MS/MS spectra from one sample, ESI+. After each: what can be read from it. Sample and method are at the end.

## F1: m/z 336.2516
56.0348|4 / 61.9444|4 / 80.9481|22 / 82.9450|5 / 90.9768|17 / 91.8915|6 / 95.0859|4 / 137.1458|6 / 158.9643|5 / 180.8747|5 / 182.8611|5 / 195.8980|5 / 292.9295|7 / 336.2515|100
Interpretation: Tentative composition C18H35NNaO3+. This ion alone may not settle the call. It comes off at 4.6 min.

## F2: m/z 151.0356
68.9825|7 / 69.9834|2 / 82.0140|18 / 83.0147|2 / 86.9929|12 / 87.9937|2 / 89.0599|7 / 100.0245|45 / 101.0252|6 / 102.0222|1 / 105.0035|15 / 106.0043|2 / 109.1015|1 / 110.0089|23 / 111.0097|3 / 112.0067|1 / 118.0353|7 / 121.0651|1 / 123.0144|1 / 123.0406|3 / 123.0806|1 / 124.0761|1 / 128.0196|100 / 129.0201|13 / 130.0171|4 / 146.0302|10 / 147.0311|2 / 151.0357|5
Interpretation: Reads as magnesium adduct ion (MgC5H7N2O2+). It comes off at 4.6 min.

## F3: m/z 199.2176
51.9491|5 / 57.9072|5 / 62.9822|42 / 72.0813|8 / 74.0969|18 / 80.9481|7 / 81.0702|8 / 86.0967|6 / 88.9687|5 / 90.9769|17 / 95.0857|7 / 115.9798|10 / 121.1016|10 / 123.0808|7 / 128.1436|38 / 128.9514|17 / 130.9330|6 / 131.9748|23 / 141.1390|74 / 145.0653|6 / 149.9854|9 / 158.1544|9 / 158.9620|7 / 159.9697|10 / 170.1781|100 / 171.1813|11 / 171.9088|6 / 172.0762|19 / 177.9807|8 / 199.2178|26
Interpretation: Small ions: 141.1390 C8H17N2+, 128.1436 C8H18N+, 86.0967 C5H12N+, 74.0969 C4H12N+, 72.0813 C4H10N+. It comes off at 4.6 min.

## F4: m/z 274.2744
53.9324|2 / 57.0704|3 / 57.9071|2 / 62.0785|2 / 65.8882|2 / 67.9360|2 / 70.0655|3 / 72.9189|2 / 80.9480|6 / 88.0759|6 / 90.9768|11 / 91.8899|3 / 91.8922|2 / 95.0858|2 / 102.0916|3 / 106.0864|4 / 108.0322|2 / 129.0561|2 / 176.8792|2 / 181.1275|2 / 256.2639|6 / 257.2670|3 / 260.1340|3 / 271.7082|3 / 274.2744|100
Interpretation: Ion formula C16H36NO2+; adduct and structure open. It comes off at 4.6 min.

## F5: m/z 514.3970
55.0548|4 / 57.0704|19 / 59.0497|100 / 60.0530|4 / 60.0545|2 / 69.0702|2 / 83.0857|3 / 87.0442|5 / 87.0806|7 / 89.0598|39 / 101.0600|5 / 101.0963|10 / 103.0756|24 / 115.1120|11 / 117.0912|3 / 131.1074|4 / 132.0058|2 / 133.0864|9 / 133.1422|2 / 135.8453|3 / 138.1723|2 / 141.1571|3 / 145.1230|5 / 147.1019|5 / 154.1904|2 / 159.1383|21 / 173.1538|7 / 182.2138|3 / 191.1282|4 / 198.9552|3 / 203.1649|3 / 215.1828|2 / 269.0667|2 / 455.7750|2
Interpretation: Tentative composition C25H56NO9+. It comes off at 4.7 min.
Annotated peaks: 57.0704: C4H9+ | 59.0497: C3H7O+ | 87.0442: C4H7O2+ | 87.0806: C5H11O+ | 89.0598: C4H9O2+ | 101.0600: C5H9O2+ | 101.0963: C6H13O+ | 103.0756: C5H11O2+ | 115.1120: C7H15O+ | 133.0864: C6H13O3+ | 145.1230: C8H17O2+ | 147.1019: C7H15O3+ | 159.1383: C9H19O2+ | 173.1538: C10H21O2+ | 191.1282: C9H19O4+

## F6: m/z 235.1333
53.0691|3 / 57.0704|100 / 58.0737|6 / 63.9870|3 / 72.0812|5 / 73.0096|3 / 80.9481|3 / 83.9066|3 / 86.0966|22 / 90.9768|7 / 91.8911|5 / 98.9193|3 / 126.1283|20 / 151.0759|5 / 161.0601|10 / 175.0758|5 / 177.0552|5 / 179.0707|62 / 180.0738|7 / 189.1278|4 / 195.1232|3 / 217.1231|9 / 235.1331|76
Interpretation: Precursor loses C4H8 to 179.0707. Small ions: 126.1283 C8H16N+, 86.0966 C5H12N+, 57.0704 C4H9+. Commonly read as 86.0966 (leucine or isoleucine immonium), though other structures fit. It comes off at 4.7 min.

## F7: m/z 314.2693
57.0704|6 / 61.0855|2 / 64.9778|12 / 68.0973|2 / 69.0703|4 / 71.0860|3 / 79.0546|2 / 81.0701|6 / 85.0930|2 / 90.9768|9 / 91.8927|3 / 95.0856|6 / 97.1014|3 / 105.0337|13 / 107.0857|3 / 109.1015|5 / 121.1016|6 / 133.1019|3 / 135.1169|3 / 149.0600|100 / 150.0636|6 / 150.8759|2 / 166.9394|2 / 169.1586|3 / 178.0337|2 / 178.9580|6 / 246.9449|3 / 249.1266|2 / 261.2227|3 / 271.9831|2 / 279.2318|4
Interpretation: Ion formula C18H36NO3+; adduct and structure open. It comes off at 4.7 min.

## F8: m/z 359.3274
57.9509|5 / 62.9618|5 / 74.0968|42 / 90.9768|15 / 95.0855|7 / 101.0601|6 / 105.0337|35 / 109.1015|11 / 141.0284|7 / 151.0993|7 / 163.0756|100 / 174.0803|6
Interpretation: Tentative composition C20H43N2O3+. This ion alone may not settle the call. It comes off at 4.7 min.

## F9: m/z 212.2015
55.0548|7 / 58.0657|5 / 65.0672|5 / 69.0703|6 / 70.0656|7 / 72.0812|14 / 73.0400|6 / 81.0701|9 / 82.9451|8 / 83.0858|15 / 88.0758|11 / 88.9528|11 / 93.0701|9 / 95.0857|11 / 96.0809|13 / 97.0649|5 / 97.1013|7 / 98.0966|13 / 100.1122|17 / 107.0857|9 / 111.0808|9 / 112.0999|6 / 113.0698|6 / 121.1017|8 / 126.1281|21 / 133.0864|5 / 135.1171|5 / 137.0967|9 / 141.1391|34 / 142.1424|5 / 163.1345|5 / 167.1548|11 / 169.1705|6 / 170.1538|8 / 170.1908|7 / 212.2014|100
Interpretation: C13H26NO+; most likely C13H25NO as [M+H]+. No structure assigned. It comes off at 4.7 min.
Chance of each structure for C13H25NO [M+H]+: N-Ethyl-4-menthane-3-carboxamide, CCNC(=O)C1CC(C)CCC1C(C)C 0.33 | N-undec-10-enylacetamide, C=CCCCCCCCCCNC(C)=O 0.04 | not listed 0.63
Annotated peaks: 55.0548: C4H7+ | 58.0657: C3H8N+ | 69.0703: C5H9+ | 70.0656: C4H8N+ | 72.0812: C4H10N+ | 81.0701: C6H9+ | 83.0858: C6H11+ | 88.0758: C4H10NO+ | 93.0701: C7H9+ | 95.0857: C7H11+ | 96.0809: C6H10N+ | 97.0649: C6H9O+ | 97.1013: C7H13+ | 98.0966: C6H12N+ | 100.1122: C6H14N+ | 107.0857: C8H11+ | 111.0808: C7H11O+ | 126.1281: C8H16N+ (loss of C5H10O) | 135.1171: C10H15+ (loss of C3H11NO) | 170.1538: C10H20NO+ (loss of C3H6) | 170.1908: C11H24N+ (loss of C2H2O) | 212.2014: C13H26NO+ precursor

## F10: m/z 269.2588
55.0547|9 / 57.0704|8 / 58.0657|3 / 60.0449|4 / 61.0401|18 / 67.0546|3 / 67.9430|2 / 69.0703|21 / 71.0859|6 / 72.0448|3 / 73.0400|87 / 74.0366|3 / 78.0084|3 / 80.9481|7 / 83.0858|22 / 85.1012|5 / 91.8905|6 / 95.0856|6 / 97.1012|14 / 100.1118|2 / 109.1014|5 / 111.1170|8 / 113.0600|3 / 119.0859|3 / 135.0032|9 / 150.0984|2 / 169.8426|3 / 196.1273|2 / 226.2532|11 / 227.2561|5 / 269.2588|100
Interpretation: C16H33N2O+; most likely C16H32N2O as [M+H]+. No structure assigned. It comes off at 4.7 min.
Annotated peaks: 55.0547: C4H7+ | 57.0704: C4H9+ | 60.0449: C2H6NO+ | 69.0703: C5H9+ | 71.0859: C5H11+ | 73.0400: C2H5N2O+ | 83.0858: C6H11+ | 85.1012: C6H13+ | 95.0856: C7H11+ | 97.1012: C7H13+ | 109.1014: C8H13+ | 111.1170: C8H15+ | 226.2532: C15H32N+ (loss of HNCO) | 269.2588: C16H33N2O+ precursor

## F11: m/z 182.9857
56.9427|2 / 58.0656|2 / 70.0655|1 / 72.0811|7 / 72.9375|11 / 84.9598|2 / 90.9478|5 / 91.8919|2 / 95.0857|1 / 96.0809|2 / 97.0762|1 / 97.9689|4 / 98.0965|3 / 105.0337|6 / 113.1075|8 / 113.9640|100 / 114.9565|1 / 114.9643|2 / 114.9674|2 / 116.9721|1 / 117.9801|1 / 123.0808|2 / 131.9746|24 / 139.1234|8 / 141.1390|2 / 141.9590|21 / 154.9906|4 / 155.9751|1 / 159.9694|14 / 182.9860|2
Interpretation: Likely inorganic or metal-containing ion. It comes off at 4.8 min.

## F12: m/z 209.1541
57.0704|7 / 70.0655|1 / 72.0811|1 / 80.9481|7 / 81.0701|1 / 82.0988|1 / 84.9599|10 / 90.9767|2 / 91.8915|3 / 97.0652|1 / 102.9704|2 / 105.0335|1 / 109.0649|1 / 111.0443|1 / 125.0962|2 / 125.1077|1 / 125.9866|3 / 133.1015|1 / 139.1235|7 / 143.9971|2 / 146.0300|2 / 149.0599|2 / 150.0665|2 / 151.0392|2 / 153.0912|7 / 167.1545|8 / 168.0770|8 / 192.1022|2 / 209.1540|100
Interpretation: Tentative composition C13H21O2+. This spectrum alone may not be enough to confirm it. It comes off at 4.8 min.

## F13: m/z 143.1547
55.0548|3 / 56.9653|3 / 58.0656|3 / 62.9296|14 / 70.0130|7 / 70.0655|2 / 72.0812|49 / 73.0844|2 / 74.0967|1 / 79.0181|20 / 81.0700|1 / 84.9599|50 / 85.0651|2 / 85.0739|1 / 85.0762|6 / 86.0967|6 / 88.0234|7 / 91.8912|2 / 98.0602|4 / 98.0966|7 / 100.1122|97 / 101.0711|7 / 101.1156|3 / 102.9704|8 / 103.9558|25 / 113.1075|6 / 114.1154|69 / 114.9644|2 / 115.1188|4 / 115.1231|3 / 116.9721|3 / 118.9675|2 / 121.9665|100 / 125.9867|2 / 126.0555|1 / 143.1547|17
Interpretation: C8H19N2+; most likely C8H18N2 as [M+H]+. No structure assigned. It comes off at 4.8 min.
Annotated peaks: 72.0812: C4H10N+ (loss of C4H9N) | 85.0762: C4H9N2+ (loss of C4H10) | 86.0967: C5H12N+ (loss of C3H7N) | 98.0966: C6H12N+ (loss of C2H7N) | 100.1122: C6H14N+ (loss of C2H5N) | 113.1075: C6H13N2+ (loss of C2H6) | 143.1547: C8H19N2+ precursor

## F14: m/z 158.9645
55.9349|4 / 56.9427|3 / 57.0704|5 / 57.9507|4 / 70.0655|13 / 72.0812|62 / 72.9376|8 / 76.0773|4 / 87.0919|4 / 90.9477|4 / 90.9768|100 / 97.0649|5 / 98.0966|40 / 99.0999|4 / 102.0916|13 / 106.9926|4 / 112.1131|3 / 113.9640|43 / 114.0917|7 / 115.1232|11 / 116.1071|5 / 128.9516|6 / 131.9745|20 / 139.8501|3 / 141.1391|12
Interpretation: Likely inorganic or metal-containing ion. A better scan would help confirm this. It comes off at 4.8 min.

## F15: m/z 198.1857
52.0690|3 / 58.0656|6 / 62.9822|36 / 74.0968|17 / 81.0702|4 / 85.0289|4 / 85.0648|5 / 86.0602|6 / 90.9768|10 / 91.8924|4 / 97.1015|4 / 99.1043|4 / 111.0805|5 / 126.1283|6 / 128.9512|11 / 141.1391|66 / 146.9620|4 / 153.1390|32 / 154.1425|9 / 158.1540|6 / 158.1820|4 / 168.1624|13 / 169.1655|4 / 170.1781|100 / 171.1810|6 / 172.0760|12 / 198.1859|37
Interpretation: Tentative composition C12H24NO+. This spectrum alone may not be enough to confirm it. Some main peaks are unassigned, so the spectrum may be mixed. It comes off at 4.8 min.

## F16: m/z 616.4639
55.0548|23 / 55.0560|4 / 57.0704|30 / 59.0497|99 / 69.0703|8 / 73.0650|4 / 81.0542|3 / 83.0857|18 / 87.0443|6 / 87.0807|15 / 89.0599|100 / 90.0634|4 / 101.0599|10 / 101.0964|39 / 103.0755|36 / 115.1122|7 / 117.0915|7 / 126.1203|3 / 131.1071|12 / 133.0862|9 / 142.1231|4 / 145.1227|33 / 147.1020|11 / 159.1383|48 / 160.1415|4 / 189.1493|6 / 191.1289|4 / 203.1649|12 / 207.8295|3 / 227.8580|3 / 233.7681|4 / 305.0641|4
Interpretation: Tentatively CCCCCCCCCCOCCOCCOCCOCCOCCOCCOCCOCCOCCOCCO or a related isomer (C30H62O11, [M+NH4]+). Class: Organooxygen compounds. It comes off at 4.8 min.
Annotated peaks: 55.0548: C4H7+ | 57.0704: C4H9+ | 59.0497: C3H7O+ | 69.0703: C5H9+ | 83.0857: C6H11+ | 87.0443: C4H7O2+ | 87.0807: C5H11O+ | 89.0599: C4H9O2+ | 101.0599: C5H9O2+ | 101.0964: C6H13O+ | 103.0755: C5H11O2+ | 115.1122: C7H15O+ | 117.0915: C6H13O2+ | 131.1071: C7H15O2+ | 133.0862: C6H13O3+ | 145.1227: C8H17O2+ | 147.1020: C7H15O3+ | 159.1383: C9H19O2+ | 189.1493: C10H21O3+ | 203.1649: C11H23O3+

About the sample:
Species: Homo sapiens
Instrument: Q Exactive
Run details: material: serum
Project: U19 T1000 Serum Untargeted Metabolomics
MassIVE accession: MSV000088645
